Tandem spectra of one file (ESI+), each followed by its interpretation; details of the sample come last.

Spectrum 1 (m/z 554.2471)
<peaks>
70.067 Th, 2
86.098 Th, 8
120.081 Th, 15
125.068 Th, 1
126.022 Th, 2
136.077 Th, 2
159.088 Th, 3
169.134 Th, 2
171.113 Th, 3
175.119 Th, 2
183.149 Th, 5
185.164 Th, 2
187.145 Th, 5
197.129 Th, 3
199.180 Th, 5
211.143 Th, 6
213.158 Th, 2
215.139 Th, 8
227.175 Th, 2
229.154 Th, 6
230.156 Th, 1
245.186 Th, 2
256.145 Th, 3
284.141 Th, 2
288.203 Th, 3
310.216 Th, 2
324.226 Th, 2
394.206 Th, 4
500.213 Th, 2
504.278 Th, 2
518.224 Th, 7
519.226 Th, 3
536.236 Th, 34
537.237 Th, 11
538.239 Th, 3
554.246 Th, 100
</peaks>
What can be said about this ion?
Mass differences fit H2O to 536.236, 2 H2O to 518.224. No confident formula. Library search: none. RT 4.0 min.

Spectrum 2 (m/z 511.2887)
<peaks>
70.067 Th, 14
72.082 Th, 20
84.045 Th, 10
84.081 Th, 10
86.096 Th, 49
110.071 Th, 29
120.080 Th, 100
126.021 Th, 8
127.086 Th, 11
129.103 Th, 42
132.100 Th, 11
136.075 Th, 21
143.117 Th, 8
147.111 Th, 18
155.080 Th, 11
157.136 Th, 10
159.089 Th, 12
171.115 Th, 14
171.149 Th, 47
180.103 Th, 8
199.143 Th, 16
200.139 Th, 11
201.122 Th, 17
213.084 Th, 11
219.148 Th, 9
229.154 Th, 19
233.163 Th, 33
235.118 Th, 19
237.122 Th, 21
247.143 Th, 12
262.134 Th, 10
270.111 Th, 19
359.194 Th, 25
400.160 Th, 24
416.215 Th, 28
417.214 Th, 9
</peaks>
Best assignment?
Small ions: 171.149 C9H19N2O+, 86.096 C5H12N+, 84.081 C5H10N+, 84.045 C4H6NO+. No confident formula. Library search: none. RT 3.8 min.

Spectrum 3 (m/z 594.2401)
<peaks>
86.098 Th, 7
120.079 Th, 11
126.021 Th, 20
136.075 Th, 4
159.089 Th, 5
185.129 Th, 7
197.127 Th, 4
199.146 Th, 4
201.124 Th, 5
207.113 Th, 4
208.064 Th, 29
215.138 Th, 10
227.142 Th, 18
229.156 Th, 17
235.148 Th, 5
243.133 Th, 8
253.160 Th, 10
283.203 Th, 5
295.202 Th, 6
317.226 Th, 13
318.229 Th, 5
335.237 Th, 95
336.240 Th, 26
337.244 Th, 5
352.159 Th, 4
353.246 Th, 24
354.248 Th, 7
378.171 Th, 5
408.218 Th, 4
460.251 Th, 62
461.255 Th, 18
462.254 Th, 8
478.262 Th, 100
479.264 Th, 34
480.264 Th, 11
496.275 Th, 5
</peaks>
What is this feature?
Ion C26H44NO10S2+, likely [M+H]+ of C26H43NO10S2; structure open. RT 3.8 min.
Peak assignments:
m/z 126.021 C2H8NO3S+
m/z 136.075 C8H10NO+
m/z 208.064 C7H14NO4S+
m/z 227.142 C16H19O+
m/z 235.148 C18H19+
m/z 253.160 C15H25OS+
m/z 317.226 C24H29+
m/z 335.237 C24H31O+
m/z 353.246 C24H33O2+
m/z 378.171 C20H28NO4S+
m/z 460.251 C22H38NO9+
m/z 480.264 C22H42NO8S+
Possible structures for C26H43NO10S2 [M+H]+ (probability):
0.04 CC(CCC(=O)NCCS(=O)(=O)O)C1CCC2C3C(=O)CC4CC(OS(=O)(=O)O)CCC4(C)C3CC(O)C12C (in silico)
0.03 CC(CCC(=O)NCCS(=O)(=O)O)C1CCC2C3C(OS(=O)(=O)O)CC4CC(=O)CCC4(C)C3CC(O)C12C (in silico)
0.03 CC(CCC(=O)NCCS(=O)(=O)O)C1CCC2C3C(O)CC4CC(=O)CCC4(C)C3CC(OS(=O)(=O)O)C12C (in silico)
0.90 something else

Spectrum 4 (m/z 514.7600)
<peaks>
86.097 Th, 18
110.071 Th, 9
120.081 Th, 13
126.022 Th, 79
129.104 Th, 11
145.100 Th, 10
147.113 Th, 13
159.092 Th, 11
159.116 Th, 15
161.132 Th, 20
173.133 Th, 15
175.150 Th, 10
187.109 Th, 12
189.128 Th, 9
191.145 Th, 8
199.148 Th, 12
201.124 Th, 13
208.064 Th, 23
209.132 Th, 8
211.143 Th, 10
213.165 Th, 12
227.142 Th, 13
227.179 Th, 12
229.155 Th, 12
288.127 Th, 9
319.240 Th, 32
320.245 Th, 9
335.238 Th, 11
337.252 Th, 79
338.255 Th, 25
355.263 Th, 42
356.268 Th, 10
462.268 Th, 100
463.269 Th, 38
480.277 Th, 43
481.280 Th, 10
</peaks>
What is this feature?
Small ions: 161.132 C12H17+, 159.116 C12H15+, 145.100 C11H13+, 86.097 C5H12N+. No confident formula. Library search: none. RT 3.9 min.

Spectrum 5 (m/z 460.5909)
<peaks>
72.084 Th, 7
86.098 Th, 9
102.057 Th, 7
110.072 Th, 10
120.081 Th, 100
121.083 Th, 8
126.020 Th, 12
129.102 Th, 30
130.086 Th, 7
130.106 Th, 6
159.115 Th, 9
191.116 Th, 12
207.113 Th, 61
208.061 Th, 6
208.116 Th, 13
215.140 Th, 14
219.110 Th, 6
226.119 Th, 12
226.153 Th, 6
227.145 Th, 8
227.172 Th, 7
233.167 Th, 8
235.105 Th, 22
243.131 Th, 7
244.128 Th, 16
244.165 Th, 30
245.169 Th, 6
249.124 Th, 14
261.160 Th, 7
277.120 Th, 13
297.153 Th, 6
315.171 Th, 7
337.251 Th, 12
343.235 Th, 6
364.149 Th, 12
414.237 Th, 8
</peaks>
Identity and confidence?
No confident formula. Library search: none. RT 3.9 min.

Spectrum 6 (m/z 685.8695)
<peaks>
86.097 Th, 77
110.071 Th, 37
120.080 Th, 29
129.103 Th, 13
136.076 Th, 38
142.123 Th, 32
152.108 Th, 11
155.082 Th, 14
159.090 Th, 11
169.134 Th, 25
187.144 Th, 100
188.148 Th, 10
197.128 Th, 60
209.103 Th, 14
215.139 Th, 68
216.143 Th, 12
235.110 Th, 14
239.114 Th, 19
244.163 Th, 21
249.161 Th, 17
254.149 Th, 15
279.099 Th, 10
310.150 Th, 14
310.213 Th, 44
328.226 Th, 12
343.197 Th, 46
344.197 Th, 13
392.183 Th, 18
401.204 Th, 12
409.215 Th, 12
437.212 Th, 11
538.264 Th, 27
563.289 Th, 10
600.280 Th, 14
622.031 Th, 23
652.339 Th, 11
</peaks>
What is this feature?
Small ions: 142.123 C8H16NO+, 136.076 C8H10NO+, 110.071 C5H8N3+, 86.097 C5H12N+. No confident formula. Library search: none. RT 3.8 min.

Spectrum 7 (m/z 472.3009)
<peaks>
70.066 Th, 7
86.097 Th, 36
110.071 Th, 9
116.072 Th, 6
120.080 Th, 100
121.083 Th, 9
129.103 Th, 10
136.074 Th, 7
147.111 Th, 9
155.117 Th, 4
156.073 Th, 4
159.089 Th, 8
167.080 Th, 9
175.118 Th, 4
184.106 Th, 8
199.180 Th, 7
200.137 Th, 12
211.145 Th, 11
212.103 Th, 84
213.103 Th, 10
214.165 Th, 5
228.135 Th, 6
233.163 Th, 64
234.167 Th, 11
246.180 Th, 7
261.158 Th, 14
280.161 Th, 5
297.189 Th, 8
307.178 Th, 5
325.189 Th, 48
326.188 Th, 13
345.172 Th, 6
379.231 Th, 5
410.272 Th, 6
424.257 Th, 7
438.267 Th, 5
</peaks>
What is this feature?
Small ions: 86.097 C5H12N+. No confident formula. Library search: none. RT 3.9 min.

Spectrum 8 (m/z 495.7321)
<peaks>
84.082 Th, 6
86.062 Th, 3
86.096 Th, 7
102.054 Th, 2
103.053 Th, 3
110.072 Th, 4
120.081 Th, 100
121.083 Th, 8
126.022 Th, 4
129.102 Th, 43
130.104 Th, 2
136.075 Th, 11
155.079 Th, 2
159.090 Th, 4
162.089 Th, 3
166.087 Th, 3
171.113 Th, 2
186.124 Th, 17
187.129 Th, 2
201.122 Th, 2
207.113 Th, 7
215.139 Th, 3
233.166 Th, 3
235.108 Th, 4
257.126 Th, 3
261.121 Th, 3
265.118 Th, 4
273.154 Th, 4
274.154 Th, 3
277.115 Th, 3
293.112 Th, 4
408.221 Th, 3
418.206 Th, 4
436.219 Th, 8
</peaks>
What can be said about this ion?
Small ions: 86.096 C5H12N+. No confident formula. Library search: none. RT 3.8 min.

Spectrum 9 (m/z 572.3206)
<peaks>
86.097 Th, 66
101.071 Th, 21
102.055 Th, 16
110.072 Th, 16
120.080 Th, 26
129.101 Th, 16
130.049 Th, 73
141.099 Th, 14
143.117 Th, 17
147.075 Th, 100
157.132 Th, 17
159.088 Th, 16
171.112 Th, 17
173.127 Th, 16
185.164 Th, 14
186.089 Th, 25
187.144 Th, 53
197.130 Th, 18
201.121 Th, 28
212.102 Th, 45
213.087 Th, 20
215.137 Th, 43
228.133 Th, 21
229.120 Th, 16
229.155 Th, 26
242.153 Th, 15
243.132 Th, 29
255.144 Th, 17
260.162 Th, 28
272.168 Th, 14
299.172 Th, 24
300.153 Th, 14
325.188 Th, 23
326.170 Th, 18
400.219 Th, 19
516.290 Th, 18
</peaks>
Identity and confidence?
Small ions: 130.049 C5H8NO3+, 102.055 C4H8NO2+, 101.071 C4H9N2O+, 86.097 C5H12N+. No confident formula. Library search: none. RT 3.8 min.

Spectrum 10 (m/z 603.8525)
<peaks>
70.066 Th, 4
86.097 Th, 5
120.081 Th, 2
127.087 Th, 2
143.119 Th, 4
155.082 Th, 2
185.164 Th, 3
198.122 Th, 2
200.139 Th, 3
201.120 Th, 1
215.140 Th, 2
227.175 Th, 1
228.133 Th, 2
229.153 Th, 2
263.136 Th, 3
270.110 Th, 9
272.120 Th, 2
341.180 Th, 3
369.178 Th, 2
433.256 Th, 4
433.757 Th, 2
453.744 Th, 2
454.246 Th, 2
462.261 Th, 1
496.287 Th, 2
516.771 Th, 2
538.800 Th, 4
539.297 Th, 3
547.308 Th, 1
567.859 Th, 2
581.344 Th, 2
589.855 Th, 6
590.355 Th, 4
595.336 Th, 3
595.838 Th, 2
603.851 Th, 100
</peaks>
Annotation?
Small ions: 127.087 C6H11N2O+. No confident formula. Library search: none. RT 4.0 min.

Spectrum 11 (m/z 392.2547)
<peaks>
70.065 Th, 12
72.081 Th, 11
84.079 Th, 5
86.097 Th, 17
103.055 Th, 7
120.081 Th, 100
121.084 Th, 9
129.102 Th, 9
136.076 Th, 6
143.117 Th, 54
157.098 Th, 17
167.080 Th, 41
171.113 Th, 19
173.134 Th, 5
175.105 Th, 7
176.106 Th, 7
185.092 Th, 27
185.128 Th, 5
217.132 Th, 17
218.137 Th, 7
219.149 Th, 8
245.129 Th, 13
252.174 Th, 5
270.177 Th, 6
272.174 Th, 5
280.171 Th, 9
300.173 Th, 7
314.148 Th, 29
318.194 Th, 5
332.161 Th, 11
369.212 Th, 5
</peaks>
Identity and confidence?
Ion C21H34N3O4+, likely [M+H]+ of C21H33N3O4; structure open. RT 3.8 min.
Peak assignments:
m/z 70.065 C4H8N+
m/z 72.081 C4H10N+
m/z 86.097 C5H12N+
m/z 136.076 C8H10NO+
m/z 143.117 C7H15N2O+
m/z 157.098 C7H13N2O2+
m/z 167.080 C8H11N2O2+
m/z 171.113 C8H15N2O2+
m/z 176.106 C11H14NO+
m/z 185.092 C8H13N2O3+
m/z 185.128 C9H17N2O2+
m/z 217.132 C13H17N2O+
m/z 219.149 C13H19N2O+
m/z 252.174 C18H22N+
m/z 272.174 C16H22N3O+
Possible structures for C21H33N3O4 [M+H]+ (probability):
0.08 Phe-Ile-Ile, CCC(C)C(NC(=O)C(NC(=O)C(N)Cc1ccccc1)C(C)CC)C(=O)O
0.05 Phe-Leu-Ile, CCC(C)C(NC(=O)C(CC(C)C)NC(=O)C(N)Cc1ccccc1)C(=O)O
0.04 Ile-Phe-Ile, CCC(C)C(N)C(=O)NC(Cc1ccccc1)C(=O)NC(C(=O)O)C(C)CC
0.83 something else

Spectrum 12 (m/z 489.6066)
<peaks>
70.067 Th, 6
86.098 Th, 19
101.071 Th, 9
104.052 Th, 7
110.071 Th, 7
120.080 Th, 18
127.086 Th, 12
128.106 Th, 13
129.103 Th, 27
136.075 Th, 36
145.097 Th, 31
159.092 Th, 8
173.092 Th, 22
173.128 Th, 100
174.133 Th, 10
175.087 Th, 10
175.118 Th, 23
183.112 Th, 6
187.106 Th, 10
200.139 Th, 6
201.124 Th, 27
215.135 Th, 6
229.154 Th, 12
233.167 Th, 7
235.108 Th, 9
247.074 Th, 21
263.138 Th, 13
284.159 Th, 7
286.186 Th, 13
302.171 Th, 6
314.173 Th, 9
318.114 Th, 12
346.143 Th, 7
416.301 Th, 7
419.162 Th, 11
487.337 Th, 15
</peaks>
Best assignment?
Small ions: 159.092 C10H11N2+, 145.097 C6H13N2O2+, 127.086 C6H11N2O+, 110.071 C5H8N3+, 101.071 C4H9N2O+. No confident formula. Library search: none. RT 3.9 min.

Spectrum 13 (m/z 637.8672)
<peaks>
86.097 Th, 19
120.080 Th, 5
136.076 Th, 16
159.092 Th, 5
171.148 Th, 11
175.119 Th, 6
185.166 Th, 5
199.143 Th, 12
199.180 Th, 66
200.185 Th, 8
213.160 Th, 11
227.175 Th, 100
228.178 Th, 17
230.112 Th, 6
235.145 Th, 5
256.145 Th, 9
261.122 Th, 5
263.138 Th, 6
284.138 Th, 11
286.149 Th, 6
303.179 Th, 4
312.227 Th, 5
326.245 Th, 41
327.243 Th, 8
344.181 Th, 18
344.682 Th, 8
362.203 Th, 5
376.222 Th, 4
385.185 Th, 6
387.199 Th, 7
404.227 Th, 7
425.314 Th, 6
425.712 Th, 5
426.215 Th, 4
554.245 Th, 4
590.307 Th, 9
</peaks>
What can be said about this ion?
Small ions: 136.076 C8H10NO+, 86.097 C5H12N+. No confident formula. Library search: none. RT 3.9 min.

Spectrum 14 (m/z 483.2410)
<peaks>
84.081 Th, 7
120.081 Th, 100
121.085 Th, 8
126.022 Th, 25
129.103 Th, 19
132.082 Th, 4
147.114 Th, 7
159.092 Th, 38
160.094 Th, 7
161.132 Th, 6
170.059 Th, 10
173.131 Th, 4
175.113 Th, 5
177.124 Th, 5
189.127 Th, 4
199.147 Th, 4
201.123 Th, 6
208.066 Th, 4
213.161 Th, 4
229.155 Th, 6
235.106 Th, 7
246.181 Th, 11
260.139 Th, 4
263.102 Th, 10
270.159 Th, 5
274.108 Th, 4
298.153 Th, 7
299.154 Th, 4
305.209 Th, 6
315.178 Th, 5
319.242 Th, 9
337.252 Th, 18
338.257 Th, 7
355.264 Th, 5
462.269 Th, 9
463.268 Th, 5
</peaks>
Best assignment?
Small ions: 161.132 C12H17+, 159.092 C10H11N2+, 84.081 C5H10N+. No confident formula. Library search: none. RT 3.9 min.

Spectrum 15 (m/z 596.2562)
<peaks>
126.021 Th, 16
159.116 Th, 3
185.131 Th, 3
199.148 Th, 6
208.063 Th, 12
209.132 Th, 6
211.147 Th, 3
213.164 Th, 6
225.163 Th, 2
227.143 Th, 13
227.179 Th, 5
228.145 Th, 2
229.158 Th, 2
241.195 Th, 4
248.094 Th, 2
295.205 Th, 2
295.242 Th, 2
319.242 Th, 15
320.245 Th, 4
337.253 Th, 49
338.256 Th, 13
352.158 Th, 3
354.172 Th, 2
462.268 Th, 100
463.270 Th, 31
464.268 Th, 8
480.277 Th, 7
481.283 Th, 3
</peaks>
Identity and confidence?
[M+H]+ of C26H45NO10S2; a weak lead is 3-Sulfocholyltaurine, CC(CCC(=O)NCCS(=O)(=O)O)C1CCC2C3C(O)CC4CC(OS(=O)(=O)O)CCC4(C)C3CC(O)C12C or something close to it. Likely class: Steroids and steroid derivatives. RT 3.8 min.
Peak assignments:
m/z 126.021 C2H8NO3S+
m/z 199.148 C15H19+
m/z 208.063 C7H14NO4S+
m/z 209.132 C16H17+
m/z 213.164 C16H21+
m/z 227.143 C16H19O+
m/z 227.179 C17H23+
m/z 241.195 C18H25+
m/z 319.242 C24H31+
m/z 337.253 C24H33O+
m/z 464.268 C22H42NO7S+
m/z 480.277 C22H42NO10+
Possible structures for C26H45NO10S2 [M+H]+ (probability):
0.40 3-Sulfocholyltaurine, CC(CCC(=O)NCCS(=O)(=O)O)C1CCC2C3C(O)CC4CC(OS(=O)(=O)O)CCC4(C)C3CC(O)C12C
0.13 CC(CCC(=O)NCCS(=O)(=O)O)C1CCC2C3C(OS(=O)(=O)O)CC4CC(O)CCC4(C)C3CC(O)C12C
0.06 CC(CCC(=O)NCCS(=O)(=O)O)C1CCC2C3C(OS(=O)(=O)O)C(O)C4CC(O)CCC4(C)C3CCC12C
0.41 something else

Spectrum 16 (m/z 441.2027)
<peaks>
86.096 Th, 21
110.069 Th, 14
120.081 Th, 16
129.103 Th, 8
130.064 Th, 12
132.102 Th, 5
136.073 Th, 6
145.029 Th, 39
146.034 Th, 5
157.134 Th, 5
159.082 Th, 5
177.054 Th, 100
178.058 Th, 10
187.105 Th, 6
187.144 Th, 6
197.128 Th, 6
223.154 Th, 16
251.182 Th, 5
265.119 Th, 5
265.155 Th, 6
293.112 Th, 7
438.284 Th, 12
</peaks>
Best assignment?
[M+H]+ of C24H28N2O6; best candidate, uncertain: Diferuloyl putrescine, COc1cc(C=CC(=O)NCCCCNC(=O)C=Cc2ccc(O)c(OC)c2)ccc1O. RT 4.0 min.
Peak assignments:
m/z 86.096 C5H12N+
m/z 130.064 C9H8N+
m/z 132.102 C6H14NO2+
m/z 145.029 C9H5O2+
m/z 157.134 C8H17N2O+
m/z 177.054 C10H9O3+
m/z 187.144 C9H19N2O2+
m/z 197.128 C10H17N2O2+
m/z 265.155 C14H21N2O3+
m/z 293.112 C14H17N2O5+
Possible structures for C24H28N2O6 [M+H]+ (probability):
0.68 Diferuloyl putrescine, COc1cc(C=CC(=O)NCCCCNC(=O)C=Cc2ccc(O)c(OC)c2)ccc1O
0.05 COc1cc(C=CC(=O)N(CCCCN)C(=O)C=Cc2ccc(O)c(OC)c2)ccc1O
0.27 something else

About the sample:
Species: Mus musculus
Acquired on: impact
Preparation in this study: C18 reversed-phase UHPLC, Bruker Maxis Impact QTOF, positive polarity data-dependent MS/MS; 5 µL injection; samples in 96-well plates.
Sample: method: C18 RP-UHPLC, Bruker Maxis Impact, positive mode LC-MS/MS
